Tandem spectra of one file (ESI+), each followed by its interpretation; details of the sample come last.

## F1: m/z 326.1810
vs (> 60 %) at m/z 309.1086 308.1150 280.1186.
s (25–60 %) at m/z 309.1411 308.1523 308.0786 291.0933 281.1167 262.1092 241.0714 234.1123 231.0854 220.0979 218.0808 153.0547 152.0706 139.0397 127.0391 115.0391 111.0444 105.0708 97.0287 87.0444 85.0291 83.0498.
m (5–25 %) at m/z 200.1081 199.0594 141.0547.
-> Ion formula probably C13H28NO8+. Another ion of the same compound would help confirm this. Observed at 88 s.

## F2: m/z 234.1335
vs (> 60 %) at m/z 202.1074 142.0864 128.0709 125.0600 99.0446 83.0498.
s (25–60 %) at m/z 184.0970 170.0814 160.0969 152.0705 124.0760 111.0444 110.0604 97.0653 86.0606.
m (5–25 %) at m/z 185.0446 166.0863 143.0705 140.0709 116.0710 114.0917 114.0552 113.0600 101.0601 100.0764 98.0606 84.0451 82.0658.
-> [M+H]+ of C10H19NO5; a weak lead is N-(4-hydroxy-2,5-dimethoxy-6-methyloxan-3-yl)acetamide, COC1OC(C)C(OC)C(O)C1NC(C)=O or something close to it. Confidence 0.51. Observed at 92 s.

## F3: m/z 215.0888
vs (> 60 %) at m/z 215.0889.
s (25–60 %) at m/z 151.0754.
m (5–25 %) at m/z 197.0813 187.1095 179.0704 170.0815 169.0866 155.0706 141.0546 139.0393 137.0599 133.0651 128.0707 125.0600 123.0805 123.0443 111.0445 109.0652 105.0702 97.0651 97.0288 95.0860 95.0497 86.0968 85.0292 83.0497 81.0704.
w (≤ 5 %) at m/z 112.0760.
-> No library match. No confident formula. Fragments with one fitting formula: 170.0815 C8H12NO3+, 141.0546 C7H9O3+, 105.0702 C8H9+. Observed at 92 s.

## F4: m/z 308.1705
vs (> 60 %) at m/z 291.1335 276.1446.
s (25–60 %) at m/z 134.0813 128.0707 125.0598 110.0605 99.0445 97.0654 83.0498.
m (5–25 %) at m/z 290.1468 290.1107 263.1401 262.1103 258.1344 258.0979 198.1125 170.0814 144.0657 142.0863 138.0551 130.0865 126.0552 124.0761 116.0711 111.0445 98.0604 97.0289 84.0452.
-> Ion formula probably C13H26NO7+. A better scan would help confirm this. Confidence 0.70. Observed at 93 s.

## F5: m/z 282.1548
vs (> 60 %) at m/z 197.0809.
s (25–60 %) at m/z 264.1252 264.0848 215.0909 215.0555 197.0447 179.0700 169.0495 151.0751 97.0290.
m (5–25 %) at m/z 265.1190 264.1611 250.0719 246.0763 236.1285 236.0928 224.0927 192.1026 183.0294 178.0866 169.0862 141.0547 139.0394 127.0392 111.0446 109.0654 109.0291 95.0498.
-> Ion formula probably C11H24NO7+. Confidence 0.76. Observed at 95 s.

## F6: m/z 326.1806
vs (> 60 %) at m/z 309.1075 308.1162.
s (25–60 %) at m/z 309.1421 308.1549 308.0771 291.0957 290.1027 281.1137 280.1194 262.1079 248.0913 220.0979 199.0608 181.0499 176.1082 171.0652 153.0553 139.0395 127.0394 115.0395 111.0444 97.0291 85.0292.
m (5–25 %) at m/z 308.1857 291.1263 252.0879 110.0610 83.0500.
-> Ion formula probably C13H28NO8+. Another ion of the same compound would help confirm this. Observed at 95 s.

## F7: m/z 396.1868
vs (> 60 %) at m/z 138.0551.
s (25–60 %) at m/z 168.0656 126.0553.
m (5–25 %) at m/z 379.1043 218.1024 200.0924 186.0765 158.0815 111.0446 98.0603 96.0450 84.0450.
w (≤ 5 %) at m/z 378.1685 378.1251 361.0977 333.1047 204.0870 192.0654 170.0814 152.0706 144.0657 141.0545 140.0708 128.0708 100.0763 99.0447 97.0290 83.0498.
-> [M+H]+ of C16H29NO10; a weak lead is COC1OC(C)C(OC2OC(CO)C(O)C(OC)C2NC(C)=O)C(O)C1O or something close to it. Confidence 0.51. Observed at 96 s.

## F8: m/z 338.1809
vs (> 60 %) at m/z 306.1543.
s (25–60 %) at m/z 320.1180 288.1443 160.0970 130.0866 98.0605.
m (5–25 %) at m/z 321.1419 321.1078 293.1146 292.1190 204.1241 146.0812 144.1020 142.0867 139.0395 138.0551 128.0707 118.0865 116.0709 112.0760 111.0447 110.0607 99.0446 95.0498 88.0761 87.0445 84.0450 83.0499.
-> Ion C14H28NO8+, likely [M+H]+ of C14H27NO8; structure open. Likely class: Organooxygen compounds. Confidence 0.93. Observed at 97 s.

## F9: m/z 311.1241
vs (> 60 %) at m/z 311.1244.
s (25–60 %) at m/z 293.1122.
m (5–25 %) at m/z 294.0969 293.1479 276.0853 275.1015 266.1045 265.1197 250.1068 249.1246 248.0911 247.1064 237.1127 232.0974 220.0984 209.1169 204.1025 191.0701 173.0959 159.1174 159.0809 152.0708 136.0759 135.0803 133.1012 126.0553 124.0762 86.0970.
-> Ion C14H19N2O6+, likely [M+H]+ of C14H18N2O6; structure open. Confidence 0.82. Observed at 98 s.

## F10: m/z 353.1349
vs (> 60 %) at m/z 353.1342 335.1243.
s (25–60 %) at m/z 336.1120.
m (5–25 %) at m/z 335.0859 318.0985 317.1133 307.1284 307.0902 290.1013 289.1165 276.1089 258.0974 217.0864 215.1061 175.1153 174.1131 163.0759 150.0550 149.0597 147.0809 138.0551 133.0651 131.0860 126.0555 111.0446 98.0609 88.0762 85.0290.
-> Ion formula probably C16H21N2O7+. A better scan would help confirm this. Confidence 0.83. Observed at 98 s.

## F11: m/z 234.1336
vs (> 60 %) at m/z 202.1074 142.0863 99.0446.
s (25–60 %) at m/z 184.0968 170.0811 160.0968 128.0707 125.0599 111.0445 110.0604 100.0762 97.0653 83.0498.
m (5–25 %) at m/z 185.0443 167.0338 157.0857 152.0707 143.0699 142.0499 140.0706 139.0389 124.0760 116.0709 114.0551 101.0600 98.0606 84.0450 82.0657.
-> [M+H]+ of C10H19NO5; a weak lead is N-(4-hydroxy-2,5-dimethoxy-6-methyloxan-3-yl)acetamide, COC1OC(C)C(OC)C(O)C1NC(C)=O or something close to it. Likely class: Organooxygen compounds. Confidence 0.51. Observed at 98 s.

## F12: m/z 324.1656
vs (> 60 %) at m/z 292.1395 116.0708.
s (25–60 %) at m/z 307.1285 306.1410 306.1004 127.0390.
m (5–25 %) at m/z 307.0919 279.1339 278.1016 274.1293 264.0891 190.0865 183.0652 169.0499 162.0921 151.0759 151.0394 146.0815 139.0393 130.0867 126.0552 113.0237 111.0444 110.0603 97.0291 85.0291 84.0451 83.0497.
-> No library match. No confident formula. Precursor loses CH4O to 292.1395. Fragments with one fitting formula: 116.0708 C5H10NO2+, 110.0603 C6H8NO+, 85.0291 C4H5O2+. Observed at 99 s.

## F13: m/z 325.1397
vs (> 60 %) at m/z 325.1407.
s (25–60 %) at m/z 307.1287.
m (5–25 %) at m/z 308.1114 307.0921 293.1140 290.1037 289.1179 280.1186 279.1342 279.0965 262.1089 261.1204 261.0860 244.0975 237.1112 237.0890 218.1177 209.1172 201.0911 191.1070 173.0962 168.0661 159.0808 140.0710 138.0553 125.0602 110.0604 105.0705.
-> Ion C15H21N2O6+, likely [M+H]+ of C15H20N2O6; structure open. Confidence 0.83. Observed at 100 s.

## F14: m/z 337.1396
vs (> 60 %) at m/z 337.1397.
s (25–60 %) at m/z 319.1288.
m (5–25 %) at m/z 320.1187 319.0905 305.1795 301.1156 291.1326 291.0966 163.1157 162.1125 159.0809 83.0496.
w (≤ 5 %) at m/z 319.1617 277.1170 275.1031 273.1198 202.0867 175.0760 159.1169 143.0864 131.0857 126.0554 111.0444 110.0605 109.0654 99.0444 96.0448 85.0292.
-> Ion formula probably C16H21N2O6+. Observed at 100 s.

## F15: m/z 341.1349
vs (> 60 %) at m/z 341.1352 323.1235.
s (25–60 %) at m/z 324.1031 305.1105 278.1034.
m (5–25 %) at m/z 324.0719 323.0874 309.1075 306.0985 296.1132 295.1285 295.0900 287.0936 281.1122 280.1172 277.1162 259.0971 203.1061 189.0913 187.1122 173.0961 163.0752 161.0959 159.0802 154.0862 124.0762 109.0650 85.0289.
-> Ion formula C15H21N2O7+; adduct and structure open. Confidence 0.95. Observed at 100 s.

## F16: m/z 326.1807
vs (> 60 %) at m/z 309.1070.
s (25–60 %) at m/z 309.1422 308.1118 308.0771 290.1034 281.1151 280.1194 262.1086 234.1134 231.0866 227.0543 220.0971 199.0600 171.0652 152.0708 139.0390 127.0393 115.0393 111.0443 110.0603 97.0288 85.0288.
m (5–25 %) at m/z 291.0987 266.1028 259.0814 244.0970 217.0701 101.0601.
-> Ion formula probably C13H28NO8+. This spectrum alone may not be enough to confirm it. Observed at 101 s.

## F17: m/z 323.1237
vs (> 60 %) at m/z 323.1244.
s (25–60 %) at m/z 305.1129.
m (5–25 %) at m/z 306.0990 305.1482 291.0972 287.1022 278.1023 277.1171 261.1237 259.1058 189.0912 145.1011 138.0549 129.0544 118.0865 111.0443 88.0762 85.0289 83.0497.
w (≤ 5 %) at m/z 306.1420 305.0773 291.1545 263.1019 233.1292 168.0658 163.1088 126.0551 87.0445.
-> Ion C15H19N2O6+, likely [M+H]+ of C15H18N2O6; structure open. Confidence 0.76. Observed at 101 s.

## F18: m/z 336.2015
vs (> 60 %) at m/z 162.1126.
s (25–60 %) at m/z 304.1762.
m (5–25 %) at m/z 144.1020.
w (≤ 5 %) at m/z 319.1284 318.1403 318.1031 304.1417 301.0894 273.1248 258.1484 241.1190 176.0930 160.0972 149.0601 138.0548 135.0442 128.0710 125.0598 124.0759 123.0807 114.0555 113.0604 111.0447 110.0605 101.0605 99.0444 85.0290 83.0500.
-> Ion C15H30NO7+, likely [M+H]+ of C15H29NO7; structure open. Confidence 0.71. Observed at 102 s.

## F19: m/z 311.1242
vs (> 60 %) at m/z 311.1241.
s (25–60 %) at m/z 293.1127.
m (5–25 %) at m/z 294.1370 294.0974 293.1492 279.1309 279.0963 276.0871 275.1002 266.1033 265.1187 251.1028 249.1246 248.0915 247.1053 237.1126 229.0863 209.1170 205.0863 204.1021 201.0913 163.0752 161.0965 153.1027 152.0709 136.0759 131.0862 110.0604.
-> Ion C14H19N2O6+, likely [M+H]+ of C14H18N2O6; structure open. A better scan would help confirm this. Confidence 0.77. Observed at 103 s.
Chance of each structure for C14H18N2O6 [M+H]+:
NC(=O)CCC(NC(Cc1ccc(O)cc1)C(=O)O)C(=O)O 45%
Glutamyltyrosine, NC(CCC(=O)NC(Cc1ccc(O)cc1)C(=O)O)C(=O)O 5%
NC(Cc1ccc(O)cc1C(=O)C(N)CCC(=O)O)C(=O)O 3%
not listed 47%

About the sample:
Source given for the study: environmental samples
Acquired on: Q Exactive
Preparation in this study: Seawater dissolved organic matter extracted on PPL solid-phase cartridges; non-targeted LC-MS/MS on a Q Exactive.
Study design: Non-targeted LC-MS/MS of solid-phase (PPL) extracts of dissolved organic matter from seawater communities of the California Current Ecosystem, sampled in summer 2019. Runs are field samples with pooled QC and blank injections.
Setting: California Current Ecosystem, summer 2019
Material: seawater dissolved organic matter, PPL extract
Extract: PPL solid-phase extraction
Title: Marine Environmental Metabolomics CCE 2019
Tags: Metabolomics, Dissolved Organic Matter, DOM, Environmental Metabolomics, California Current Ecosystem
